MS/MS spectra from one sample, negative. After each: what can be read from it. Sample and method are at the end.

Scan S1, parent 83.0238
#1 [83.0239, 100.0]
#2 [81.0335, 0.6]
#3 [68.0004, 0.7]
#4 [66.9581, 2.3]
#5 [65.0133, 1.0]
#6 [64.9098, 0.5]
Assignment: Mass differences fit H2O to 65.0133. No confident formula. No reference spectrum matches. RT 122 s. Collision energy 35.

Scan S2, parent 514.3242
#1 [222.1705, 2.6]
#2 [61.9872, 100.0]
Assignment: No confident formula. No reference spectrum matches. RT 134 s. Collision energy 35.

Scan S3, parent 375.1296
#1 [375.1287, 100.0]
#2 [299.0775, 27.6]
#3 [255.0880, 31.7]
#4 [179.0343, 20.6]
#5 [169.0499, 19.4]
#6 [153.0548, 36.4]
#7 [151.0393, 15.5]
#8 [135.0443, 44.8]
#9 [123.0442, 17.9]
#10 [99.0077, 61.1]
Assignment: Fragments with one fitting formula: 153.0548 C8H9O3-, 123.0442 C7H7O2-, 99.0077 C4H3O3-. No confident formula. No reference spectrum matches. RT 139 s. Collision energy 35.

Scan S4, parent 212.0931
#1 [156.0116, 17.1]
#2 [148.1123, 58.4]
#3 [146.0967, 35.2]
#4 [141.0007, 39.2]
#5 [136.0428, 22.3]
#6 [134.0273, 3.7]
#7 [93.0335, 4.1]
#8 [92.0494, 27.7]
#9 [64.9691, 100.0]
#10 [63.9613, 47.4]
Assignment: Fragments with one fitting formula: 146.0967 C10H12N-, 92.0494 C6H6N-. No confident formula. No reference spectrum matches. The spectrum may be mixed. RT 161 s. Collision energy 35.

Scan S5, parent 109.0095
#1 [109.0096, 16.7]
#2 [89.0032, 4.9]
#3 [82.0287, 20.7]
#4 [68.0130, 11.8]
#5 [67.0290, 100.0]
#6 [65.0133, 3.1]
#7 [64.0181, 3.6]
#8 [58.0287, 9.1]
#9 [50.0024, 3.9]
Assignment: No confident formula. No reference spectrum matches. The spectrum may be mixed. RT 168 s. Collision energy 35.

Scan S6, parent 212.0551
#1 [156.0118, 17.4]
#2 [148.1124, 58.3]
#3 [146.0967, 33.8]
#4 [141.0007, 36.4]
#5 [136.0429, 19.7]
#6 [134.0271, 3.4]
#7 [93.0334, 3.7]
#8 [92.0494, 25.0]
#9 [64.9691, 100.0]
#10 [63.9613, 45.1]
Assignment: Fragments with one fitting formula: 92.0494 C6H6N-. No confident formula. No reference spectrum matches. The spectrum may be mixed. RT 168 s. Collision energy 35.

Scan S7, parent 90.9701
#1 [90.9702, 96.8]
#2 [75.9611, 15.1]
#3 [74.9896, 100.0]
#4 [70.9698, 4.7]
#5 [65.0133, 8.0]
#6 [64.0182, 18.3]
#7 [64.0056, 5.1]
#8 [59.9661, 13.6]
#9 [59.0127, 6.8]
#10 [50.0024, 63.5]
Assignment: No confident formula. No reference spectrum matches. The spectrum may be mixed. RT 198 s. Collision energy 35.

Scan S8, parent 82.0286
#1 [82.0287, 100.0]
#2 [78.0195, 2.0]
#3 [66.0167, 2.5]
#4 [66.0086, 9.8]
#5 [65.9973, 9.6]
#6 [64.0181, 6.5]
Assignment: Mass differences fit H2O to 64.0181. Fragments with one fitting formula: 64.0181 C4H2N-. No confident formula. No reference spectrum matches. The spectrum may be mixed. RT 208 s. Collision energy 35.

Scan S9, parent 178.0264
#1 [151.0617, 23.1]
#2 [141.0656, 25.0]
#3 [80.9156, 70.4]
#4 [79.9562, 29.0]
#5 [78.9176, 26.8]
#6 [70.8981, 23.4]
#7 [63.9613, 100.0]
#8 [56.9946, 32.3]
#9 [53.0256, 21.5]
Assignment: Reads as inorganic or metal-containing ion. RT 276 s. Collision energy 35.

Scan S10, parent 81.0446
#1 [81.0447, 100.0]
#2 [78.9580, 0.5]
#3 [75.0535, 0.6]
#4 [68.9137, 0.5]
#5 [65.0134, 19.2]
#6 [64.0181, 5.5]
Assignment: Mass differences fit NH3 to 64.0181. Fragments with one fitting formula: 64.0181 C4H2N-. No confident formula. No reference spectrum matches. RT 291 s. Collision energy 35.

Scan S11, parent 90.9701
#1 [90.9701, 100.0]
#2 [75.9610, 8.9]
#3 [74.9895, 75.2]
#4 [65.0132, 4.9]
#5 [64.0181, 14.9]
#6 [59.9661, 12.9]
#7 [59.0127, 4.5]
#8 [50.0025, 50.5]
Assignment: No confident formula. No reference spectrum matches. The spectrum may be mixed. RT 292 s. Collision energy 35.

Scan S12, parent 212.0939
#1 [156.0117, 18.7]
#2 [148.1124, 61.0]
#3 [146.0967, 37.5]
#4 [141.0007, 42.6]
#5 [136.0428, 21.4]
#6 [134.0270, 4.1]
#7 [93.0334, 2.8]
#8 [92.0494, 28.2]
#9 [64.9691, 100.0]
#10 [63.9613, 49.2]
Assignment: Fragments with one fitting formula: 148.1124 C10H14N-, 146.0967 C10H12N-, 92.0494 C6H6N-. No confident formula. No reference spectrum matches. The spectrum may be mixed. RT 296 s. Collision energy 35.

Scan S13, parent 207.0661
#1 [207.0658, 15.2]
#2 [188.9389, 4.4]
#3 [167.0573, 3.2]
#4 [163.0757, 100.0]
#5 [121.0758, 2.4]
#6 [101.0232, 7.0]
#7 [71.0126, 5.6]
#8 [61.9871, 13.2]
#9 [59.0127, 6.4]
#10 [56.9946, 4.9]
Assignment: Best ion formula, uncertain: C11H11O4-. RT 304 s. Collision energy 35.
Assigned peaks: 59.0127 C2H3O2-; 71.0126 C3H3O2-; 101.0232 C4H5O3-; 163.0757 C10H11O2- (loss of CO2); 207.0658 precursor

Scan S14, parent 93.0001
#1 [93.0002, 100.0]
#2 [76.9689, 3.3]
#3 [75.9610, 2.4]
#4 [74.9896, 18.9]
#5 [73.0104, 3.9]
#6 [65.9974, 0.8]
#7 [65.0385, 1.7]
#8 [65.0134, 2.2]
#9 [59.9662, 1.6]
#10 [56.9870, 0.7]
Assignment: Mass differences fit H2O to 74.9896. No confident formula. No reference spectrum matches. The spectrum may be mixed. RT 311 s. Collision energy 35.

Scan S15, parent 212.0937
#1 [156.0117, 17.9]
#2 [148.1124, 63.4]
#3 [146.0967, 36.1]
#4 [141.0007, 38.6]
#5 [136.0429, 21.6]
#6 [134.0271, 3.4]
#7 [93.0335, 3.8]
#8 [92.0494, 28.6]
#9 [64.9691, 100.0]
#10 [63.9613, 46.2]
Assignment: Fragments with one fitting formula: 148.1124 C10H14N-, 146.0967 C10H12N-, 92.0494 C6H6N-. No confident formula. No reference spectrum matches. The spectrum may be mixed. RT 342 s. Collision energy 35.

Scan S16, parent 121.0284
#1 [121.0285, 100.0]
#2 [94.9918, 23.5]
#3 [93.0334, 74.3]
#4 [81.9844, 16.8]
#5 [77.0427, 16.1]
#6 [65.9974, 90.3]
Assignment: Mass differences fit CO to 93.0334. Fragments with one fitting formula: 93.0334 C6H5O-. No confident formula. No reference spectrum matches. RT 346 s. Collision energy 35.

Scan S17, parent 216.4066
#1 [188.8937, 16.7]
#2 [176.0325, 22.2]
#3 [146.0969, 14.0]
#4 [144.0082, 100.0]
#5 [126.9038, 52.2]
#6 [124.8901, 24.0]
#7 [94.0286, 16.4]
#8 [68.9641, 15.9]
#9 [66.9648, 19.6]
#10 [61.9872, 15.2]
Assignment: No confident formula. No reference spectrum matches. RT 356 s. Collision energy 35.

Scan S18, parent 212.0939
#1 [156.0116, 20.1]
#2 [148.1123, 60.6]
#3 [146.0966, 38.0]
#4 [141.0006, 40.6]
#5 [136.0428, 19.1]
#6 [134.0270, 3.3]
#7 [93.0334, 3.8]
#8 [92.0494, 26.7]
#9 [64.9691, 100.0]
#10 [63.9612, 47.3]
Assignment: Fragments with one fitting formula: 148.1123 C10H14N-, 146.0966 C10H12N-, 92.0494 C6H6N-. No confident formula. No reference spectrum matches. The spectrum may be mixed. RT 367 s. Collision energy 35.

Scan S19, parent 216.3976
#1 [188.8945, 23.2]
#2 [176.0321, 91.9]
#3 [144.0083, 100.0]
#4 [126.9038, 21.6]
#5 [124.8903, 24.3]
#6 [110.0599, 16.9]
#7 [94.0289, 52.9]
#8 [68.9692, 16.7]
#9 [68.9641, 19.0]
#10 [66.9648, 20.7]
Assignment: No confident formula. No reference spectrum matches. RT 378 s. Collision energy 35.

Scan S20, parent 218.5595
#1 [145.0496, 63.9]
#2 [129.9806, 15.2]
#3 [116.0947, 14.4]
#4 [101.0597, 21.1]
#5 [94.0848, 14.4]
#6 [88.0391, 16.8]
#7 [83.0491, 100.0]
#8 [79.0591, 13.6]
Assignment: No confident formula. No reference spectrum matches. RT 390 s. Collision energy 35.

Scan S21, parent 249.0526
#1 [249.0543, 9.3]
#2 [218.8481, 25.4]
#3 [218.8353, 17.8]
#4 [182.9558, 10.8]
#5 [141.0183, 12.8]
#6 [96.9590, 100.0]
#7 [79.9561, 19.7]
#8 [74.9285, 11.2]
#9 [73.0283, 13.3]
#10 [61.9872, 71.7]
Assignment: Reads as inorganic or metal-containing ion. RT 410 s. Collision energy 35.

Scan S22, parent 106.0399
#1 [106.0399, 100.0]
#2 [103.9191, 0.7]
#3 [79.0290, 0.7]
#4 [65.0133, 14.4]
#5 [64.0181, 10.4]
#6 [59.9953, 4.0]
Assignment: Fragments with one fitting formula: 79.0290 C4H3N2-, 64.0181 C4H2N-. No confident formula. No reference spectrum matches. RT 430 s. Collision energy 35.

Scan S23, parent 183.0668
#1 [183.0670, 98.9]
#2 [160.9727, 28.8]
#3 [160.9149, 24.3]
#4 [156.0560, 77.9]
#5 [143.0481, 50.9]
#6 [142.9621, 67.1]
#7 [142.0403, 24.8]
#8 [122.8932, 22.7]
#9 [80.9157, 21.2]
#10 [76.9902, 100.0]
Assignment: No confident formula. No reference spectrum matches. RT 490 s. Collision energy 35.

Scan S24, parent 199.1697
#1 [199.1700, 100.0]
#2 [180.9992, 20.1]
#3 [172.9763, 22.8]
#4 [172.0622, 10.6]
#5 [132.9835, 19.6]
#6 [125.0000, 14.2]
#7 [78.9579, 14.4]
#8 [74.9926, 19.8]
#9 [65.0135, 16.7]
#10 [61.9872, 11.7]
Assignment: No confident formula. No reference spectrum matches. RT 494 s. Collision energy 35.

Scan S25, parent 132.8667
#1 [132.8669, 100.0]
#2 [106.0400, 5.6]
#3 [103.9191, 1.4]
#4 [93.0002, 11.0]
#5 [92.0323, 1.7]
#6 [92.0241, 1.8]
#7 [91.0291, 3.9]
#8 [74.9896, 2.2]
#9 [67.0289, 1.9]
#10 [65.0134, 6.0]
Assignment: No confident formula. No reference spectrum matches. The spectrum may be mixed. RT 497 s. Collision energy 35.

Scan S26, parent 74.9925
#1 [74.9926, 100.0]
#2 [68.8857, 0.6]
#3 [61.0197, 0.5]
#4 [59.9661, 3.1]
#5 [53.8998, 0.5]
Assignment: Reads as inorganic or metal-containing ion. RT 502 s. Collision energy 35.

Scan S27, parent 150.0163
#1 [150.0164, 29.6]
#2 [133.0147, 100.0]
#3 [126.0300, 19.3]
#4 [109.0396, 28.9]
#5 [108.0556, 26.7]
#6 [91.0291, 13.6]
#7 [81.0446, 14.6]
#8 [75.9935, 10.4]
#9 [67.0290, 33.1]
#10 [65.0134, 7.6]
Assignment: No confident formula. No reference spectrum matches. The spectrum may be mixed. RT 516 s. Collision energy 35.

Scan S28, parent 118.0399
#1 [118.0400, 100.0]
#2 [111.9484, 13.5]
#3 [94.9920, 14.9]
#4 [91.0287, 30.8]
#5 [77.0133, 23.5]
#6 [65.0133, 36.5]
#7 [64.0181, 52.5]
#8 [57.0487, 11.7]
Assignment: Mass differences fit HCN to 91.0287. Fragments with one fitting formula: 91.0287 C5H3N2-, 64.0181 C4H2N-. No confident formula. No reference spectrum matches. RT 519 s. Collision energy 35.

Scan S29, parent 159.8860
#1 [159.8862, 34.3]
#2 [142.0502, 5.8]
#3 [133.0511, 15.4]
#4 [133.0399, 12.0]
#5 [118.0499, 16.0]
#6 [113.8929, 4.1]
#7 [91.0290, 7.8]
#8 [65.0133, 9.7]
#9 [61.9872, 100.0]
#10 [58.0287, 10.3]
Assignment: No confident formula. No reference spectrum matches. The spectrum may be mixed. RT 521 s. Collision energy 35.

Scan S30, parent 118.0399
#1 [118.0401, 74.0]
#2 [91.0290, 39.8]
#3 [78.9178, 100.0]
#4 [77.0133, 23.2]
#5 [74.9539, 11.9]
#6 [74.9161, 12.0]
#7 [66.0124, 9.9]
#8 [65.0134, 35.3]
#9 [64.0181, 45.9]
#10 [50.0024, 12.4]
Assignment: Mass differences fit HCN to 91.0290. Fragments with one fitting formula: 91.0290 C5H3N2-, 64.0181 C4H2N-. No confident formula. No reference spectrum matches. RT 541 s. Collision energy 35.

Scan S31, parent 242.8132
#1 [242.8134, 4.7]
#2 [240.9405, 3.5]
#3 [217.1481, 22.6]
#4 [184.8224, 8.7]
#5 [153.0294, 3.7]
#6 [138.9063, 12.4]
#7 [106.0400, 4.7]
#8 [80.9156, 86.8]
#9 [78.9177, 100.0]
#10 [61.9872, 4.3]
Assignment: Reads as inorganic or metal-containing ion. RT 545 s. Collision energy 35.

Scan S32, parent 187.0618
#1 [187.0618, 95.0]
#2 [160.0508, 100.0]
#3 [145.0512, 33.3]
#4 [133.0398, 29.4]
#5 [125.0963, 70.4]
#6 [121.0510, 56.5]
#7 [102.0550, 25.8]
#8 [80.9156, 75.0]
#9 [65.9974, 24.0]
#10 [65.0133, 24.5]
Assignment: Fragments with one fitting formula: 121.0510 C5H5N4-. No confident formula. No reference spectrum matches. RT 548 s. Collision energy 35.

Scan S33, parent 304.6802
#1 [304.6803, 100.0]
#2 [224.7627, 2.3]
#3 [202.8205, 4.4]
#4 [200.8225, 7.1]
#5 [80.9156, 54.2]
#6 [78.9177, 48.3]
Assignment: Reads as inorganic or metal-containing ion. RT 561 s. Collision energy 35.

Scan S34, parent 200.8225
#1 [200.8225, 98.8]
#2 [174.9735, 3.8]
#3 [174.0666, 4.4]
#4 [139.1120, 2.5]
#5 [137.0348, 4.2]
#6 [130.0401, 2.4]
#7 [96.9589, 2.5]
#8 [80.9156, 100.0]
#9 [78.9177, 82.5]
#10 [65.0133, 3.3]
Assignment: Reads as inorganic or metal-containing ion. RT 565 s. Collision energy 35.

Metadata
Mass spectrometer: Q Exactive
Material: marine particulate matter on filter
Time: 6 hours
Setting: Puget Sound seawater, 8 m depth, summer
Method: HILIC negative mode DDA
Dose: 90 nM
Latitude and longitude as deposited: 48.15 N, 123.01 W
Treatment: 13C7,15N-labelled homarine
Dataset: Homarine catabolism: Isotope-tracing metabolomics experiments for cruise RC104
